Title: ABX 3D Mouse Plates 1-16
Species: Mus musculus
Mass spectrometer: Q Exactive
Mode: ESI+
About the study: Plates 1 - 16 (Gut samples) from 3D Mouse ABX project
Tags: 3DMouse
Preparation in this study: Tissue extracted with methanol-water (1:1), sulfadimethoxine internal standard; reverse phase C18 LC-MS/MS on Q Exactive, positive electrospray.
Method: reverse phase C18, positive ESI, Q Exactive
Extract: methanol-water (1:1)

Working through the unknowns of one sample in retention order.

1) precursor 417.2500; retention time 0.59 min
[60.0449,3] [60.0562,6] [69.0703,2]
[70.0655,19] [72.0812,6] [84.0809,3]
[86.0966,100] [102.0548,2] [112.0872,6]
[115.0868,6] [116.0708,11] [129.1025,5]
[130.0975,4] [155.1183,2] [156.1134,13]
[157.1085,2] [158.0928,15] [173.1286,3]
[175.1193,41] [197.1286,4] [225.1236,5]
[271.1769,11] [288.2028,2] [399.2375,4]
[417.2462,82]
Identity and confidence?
Tentative formulas, best first: C22H33N4O4+ (97% of fragment height). If right, neutral C22H32N4O4, [M+H]+. Under C22H33N4O4+: main product ions: 271.1769 C12H23N4O3+, 225.1236 C11H17N2O3+, 197.1286 C10H17N2O2+, 175.1193 C6H15N4O2+, 158.0928 C6H12N3O2+, 156.1134 C7H14N3O+, 129.1025 C6H13N2O+, 116.0708 C5H10NO2+, 115.0868 C5H11N2O+, 112.0872 C5H10N3+, 86.0966 C5H12N+, 72.0812 C4H10N+, 70.0655 C4H8N+.

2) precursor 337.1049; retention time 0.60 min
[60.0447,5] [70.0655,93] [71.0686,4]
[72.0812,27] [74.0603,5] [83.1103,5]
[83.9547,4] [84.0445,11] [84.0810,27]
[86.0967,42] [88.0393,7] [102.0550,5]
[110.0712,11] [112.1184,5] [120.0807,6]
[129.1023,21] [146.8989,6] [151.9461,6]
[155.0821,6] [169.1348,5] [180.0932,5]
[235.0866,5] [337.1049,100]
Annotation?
By mass alone: 155.0821 C7H11N2O2+, 129.1023 C6H13N2O+, 120.0807 C8H10N+, 110.0712 C5H8N3+, 102.0550 C4H8NO2+, 88.0393 C3H6NO2+, 86.0967 C5H12N+, 84.0810 C5H10N+, 84.0445 C4H6NO+, 72.0812 C4H10N+, 70.0655 C4H8N+. Tentative formulas, best first: C16H13N6O3+ (83% of fragment height).

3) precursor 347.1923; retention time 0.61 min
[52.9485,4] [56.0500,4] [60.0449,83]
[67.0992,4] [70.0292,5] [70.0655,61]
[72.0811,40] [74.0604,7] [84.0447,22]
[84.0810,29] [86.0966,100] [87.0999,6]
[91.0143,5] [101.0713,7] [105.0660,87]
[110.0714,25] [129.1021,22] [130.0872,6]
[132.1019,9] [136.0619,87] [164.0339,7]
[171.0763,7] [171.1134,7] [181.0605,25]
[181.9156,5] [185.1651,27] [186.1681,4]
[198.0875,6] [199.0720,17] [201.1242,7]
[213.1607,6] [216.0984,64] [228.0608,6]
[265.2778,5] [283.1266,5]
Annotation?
Ion C14H27N4O6+, likely [M+H]+ of C14H26N4O6; structure open. This scan alone may not settle the call. Confidence 0.85.
Peaks:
  60.0449 = C2H6NO+
  70.0292 = C3H4NO+
  70.0655 = C4H8N+
  72.0811 = C4H10N+
  74.0604 = C3H8NO+
  84.0447 = C4H6NO+
  84.0810 = C5H10N+
  86.0966 = C5H12N+
  101.0713 = C4H9N2O+
  105.0660 = C3H9N2O2+
  110.0714 = C5H8N3+
  129.1021 = C6H13N2O+
  130.0872 = C6H12NO2+
  132.1019 = C6H14NO2+
  164.0339 = C8H6NO3+
  171.0763 = C7H11N2O3+
  171.1134 = C8H15N2O2+
  181.0605 = C8H9N2O3+
  185.1651 = C10H21N2O+
  198.0875 = C8H12N3O3+
  199.0720 = C8H11N2O4+
  201.1242 = C9H17N2O3+
  213.1607 = C11H21N2O2+
  216.0984 = C8H14N3O4+
